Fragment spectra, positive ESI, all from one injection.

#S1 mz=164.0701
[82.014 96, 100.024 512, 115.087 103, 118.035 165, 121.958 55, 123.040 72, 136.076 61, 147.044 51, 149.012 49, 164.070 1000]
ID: Composition C9H10NO2+; not identified further. This ion alone may not settle the call. Elutes at 3.6 min.

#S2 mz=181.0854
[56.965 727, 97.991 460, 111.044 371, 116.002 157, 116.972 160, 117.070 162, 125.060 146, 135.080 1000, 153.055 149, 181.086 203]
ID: Ion C10H13O3+, likely [M+H]+ of C10H12O3; structure open. Confidence 0.84. Elutes at 3.7 min.
Fragment ions: 111.044 C6H7O2+ (C4H6O lost); 117.070 C9H9+ (CH2O2 + H2O lost); 125.060 C7H9O2+ (C3H4O lost); 135.080 C9H11O+ (CH2O2 lost); 153.055 C8H9O3+ (C2H4 lost); 181.086 C10H13O3+ (precursor)

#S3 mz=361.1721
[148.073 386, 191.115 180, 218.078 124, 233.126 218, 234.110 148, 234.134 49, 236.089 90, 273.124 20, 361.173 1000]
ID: Ranked ion formulas (unconfirmed): C17H26N2NaO5+ (score 0.10, explains 86%). Elutes at 3.6 min.

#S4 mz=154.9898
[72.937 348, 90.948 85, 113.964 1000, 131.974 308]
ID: Likely inorganic or metal-containing ion. Confidence 0.80. Elutes at 3.6 min.

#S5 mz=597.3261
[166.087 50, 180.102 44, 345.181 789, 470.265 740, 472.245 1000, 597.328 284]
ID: Fragments with one fitting formula: 166.087 C9H12NO2+. Ranked ion formulas (unconfirmed): C32H45N4O7+ (score 0.18, explains 77%). Elutes at 3.7 min.

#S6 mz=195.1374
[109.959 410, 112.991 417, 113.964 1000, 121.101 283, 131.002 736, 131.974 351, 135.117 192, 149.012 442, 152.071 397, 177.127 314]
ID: Ion C12H19O2+, likely [M+H]+ of C12H18O2; structure open. Some main peaks are unassigned, so the spectrum may be mixed. Elutes at 3.7 min.

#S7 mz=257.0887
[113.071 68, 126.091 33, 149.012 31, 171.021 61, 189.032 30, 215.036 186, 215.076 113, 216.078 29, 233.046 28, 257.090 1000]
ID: Composition C12H14N2NaO3+; not identified further. This ion alone may not settle the call. Elutes at 3.6 min.

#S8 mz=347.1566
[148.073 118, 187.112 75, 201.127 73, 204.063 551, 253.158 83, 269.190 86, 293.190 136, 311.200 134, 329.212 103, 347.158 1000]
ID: Ion formula probably C16H24N2NaO5+. This ion alone may not settle the call. Confidence 0.80. Elutes at 3.6 min.
Fragment ions: 148.073 C7H11NNaO+; 187.112 C13H15O+; 201.127 C14H17O+; 204.063 C9H11NNaO3+; 347.158 C16H24N2NaO5+ (precursor)

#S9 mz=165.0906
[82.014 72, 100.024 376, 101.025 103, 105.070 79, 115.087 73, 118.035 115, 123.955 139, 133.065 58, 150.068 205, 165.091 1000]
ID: Composition C10H13O2+; not identified further. A better scan would help confirm this. Elutes at 3.7 min.

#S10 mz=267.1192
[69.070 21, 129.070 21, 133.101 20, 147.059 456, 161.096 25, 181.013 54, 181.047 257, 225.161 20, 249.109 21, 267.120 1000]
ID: Ion formula probably C12H20NaO5+. This ion alone may not settle the call. Elutes at 3.8 min.

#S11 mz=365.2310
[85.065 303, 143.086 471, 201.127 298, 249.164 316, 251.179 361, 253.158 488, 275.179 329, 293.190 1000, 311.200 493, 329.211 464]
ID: Ion C21H33O5+, likely [M+H]+ of C21H32O5; structure open. Likely class: Steroids and steroid derivatives. Confidence 0.87. Elutes at 3.6 min.
Fragment ions: 85.065 C5H9O+; 143.086 C11H11+; 201.127 C14H17O+; 249.164 C19H21+; 251.179 C19H23+; 253.158 C18H21O+; 275.179 C21H23+ (H10O5 lost); 293.190 C21H25O+ (H8O4 lost); 311.200 C21H27O2+ (3 H2O lost); 329.211 C21H29O3+ (2 H2O lost)

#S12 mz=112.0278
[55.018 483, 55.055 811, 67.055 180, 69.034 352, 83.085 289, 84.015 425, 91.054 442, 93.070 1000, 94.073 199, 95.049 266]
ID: Fragments with one fitting formula: 55.018 C3H3O+. Elutes at 3.5 min.

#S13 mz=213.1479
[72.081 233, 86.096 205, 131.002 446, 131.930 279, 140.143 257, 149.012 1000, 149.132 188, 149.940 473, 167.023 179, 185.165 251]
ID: Mass differences fit CH2O2 + H2O to 149.132. Fragments with one fitting formula: 149.132 C11H17+, 140.143 C9H18N+. Elutes at 3.7 min.

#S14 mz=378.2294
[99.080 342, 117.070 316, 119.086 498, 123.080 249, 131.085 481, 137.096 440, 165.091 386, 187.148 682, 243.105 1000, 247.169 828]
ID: Fragments with one fitting formula: 137.096 C9H13O+, 131.085 C10H11+, 123.080 C8H11O+, 119.086 C9H11+, 117.070 C9H9+, 99.080 C6H11O+. Ranked ion formulas (unconfirmed): C18H36NO5S+ (score 0.38, explains 87%). Elutes at 3.6 min.

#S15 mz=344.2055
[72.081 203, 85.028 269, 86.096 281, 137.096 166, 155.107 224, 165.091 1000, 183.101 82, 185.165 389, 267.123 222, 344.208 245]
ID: Ion C17H30NO6+, likely [M+H]+ of C17H29NO6; structure open. Likely class: Fatty Acyls. Confidence 0.94. Elutes at 3.5 min.
Fragment ions: 72.081 C4H10N+; 85.028 C4H5O2+; 86.096 C5H12N+; 137.096 C9H13O+; 155.107 C9H15O2+; 165.091 C10H13O2+; 183.101 C10H15O3+; 267.123 C14H19O5+ (C3H11NO lost); 344.208 C17H30NO6+ (precursor)

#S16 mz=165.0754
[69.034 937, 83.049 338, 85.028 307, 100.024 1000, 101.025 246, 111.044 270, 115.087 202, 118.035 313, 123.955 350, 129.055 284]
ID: Ion C6H13O5+, likely [M+H]+ of C6H12O5; structure open. Some main peaks are unassigned, so the spectrum may be mixed. Elutes at 3.8 min.

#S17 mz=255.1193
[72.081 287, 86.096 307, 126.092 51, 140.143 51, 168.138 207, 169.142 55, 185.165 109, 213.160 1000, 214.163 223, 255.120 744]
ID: Unassigned. Elutes at 3.6 min.

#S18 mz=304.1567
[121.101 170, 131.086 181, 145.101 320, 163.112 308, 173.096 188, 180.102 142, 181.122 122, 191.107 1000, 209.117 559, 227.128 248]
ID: Ion C14H26NO4S+, likely [M+NH4]+ of C14H22O4S; structure open. A better scan would help confirm this. Confidence 0.79. Elutes at 3.6 min.
Fragment ions: 121.101 C9H13+; 131.086 C10H11+; 145.101 C11H13+; 163.112 C11H15O+; 173.096 C12H13O+; 180.102 C10H14NO2+; 181.122 C11H17O2+; 191.107 C12H15O2+; 209.117 C12H17O3+ (C2H9NOS lost); 227.128 C12H19O4+ (C2H7NS lost)

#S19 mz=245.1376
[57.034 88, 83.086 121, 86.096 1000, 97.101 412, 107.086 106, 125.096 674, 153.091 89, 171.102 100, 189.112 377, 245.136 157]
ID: Mass differences fit C6H10O5 to 83.086. Fragments with one fitting formula: 171.102 C9H15O3+, 153.091 C9H13O2+, 125.096 C8H13O+, 107.086 C8H11+, 97.101 C7H13+, 86.096 C5H12N+, 83.086 C6H11+, 57.034 C3H5O+. Elutes at 3.6 min.

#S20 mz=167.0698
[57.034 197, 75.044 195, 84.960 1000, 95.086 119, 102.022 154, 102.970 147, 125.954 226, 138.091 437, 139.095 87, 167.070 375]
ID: Composition C9H11O3+; not identified further. A better scan would help confirm this. Some main peaks are unassigned, so the spectrum may be mixed. Elutes at 3.8 min.

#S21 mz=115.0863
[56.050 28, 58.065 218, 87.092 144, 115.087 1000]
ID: Tentatively 1,3-Dimethyl-2-imidazolidinone, CN1CCN(C)C1=O (C5H10N2O, [M+H]+). Confidence 0.68. Elutes at 3.6 min.
Possible structures for C5H10N2O [M+H]+ (probability): 0.68 1,3-Dimethyl-2-imidazolidinone, CN1CCN(C)C1=O; 0.07 1-methylpiperazin-2-one, CN1CCNCC1=O; 0.25 none of these
Fragment ions: 56.050 C3H6N+ (C2H5NO lost); 58.065 C3H8N+ (C2H3NO lost); 87.092 C4H11N2+ (CO lost); 115.087 C5H11N2O+ (precursor)

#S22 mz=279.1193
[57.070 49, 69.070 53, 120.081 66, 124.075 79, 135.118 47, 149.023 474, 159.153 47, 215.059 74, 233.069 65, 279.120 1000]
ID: Fragments with one fitting formula: 69.070 C5H9+, 57.070 C4H9+. Elutes at 3.8 min.

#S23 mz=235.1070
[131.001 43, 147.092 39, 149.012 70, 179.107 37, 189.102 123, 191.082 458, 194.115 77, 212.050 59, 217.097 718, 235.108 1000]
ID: Tentatively 4-(2-hydroxyethyl)-6,7-dimethyl-1H-quinoxaline-2,3-dione, Cc1cc2[nH]c(=O)c(=O)n(CCO)c2cc1C (C12H14N2O3, [M+H]+). Confidence 0.53. Elutes at 3.6 min.
Possible structures for C12H14N2O3 [M+H]+ (probability): 0.53 4-(2-hydroxyethyl)-6,7-dimethyl-1H-quinoxaline-2,3-dione, Cc1cc2[nH]c(=O)c(=O)n(CCO)c2cc1C; 0.47 none of these
Fragment ions: 147.092 C9H11N2+ (C3H4O3 lost); 179.107 C11H15O2+ (CN2O lost); 189.102 C11H13N2O+ (CH2O2 lost); 191.082 C10H11N2O2+ (C2H4O lost); 217.097 C12H13N2O2+ (H2O lost); 235.108 C12H15N2O3+ (precursor)

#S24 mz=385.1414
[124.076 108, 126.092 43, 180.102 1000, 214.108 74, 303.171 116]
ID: Ranked ion formulas (unconfirmed): C17H25N2O6S+ (score 0.70, explains 96%). The first would be C17H24N2O6S as [M+H]+. Assuming C17H25N2O6S+: assigned ions: 303.171 C17H23N2O3+, 214.108 C10H16NO4+, 180.102 C10H14NO2+, 126.092 C7H12NO+, 124.076 C7H10NO+. Elutes at 3.7 min.

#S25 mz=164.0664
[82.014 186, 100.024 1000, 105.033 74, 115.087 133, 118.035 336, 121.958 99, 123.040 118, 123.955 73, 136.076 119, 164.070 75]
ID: Unknown. Elutes at 3.7 min.

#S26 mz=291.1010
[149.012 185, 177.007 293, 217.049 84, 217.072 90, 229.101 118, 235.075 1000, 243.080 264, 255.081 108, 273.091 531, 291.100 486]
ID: Mass differences fit H2O to 273.091, 2 H2O to 255.081. Ranked ion formulas (unconfirmed): C19H15O3+ (score 0.92, explains 56%). Assuming C19H15O3+: fragments: 273.091 C19H13O2+, 255.081 C19H11O+, 243.080 C18H11O+, 235.075 C16H11O2+, 229.101 C18H13+. Elutes at 3.5 min.

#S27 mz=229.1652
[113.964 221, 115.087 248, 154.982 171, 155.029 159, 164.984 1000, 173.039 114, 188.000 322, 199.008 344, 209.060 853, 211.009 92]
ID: Ion formula probably C10H21N4O2+. The call may need more than this one scan. Some main peaks are unassigned, so the spectrum may be mixed. Elutes at 3.6 min.

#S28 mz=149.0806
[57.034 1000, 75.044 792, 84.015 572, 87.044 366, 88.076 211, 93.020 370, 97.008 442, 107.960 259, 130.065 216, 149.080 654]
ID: Possibly a dimer of the ion at 75.044. Fragments with one fitting formula: 88.076 C4H10NO+, 87.044 C4H7O2+, 75.044 C3H7O2+, 57.034 C3H5O+. Elutes at 3.5 min.

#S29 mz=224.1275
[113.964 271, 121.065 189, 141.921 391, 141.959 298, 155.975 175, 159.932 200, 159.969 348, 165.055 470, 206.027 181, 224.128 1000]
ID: Composition C12H18NO3+; not identified further. A better scan would help confirm this. Elutes at 3.5 min.

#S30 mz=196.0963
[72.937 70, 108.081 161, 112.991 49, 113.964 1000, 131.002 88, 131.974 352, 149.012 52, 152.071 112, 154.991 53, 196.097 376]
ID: Ion formula probably C10H14NO3+. This ion alone may not settle the call. Some main peaks are unassigned, so the spectrum may be mixed. Elutes at 3.7 min.

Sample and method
Organism: Felis chaus
Mass spectrometer: Q Exactive
Study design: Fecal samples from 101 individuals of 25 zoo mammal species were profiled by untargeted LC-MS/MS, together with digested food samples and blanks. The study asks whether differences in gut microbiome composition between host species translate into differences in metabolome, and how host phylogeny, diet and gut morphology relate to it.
Material: feces
Method: LC-MS/MS, Q Exactive, DDA
Extract: 50% methanol
Title: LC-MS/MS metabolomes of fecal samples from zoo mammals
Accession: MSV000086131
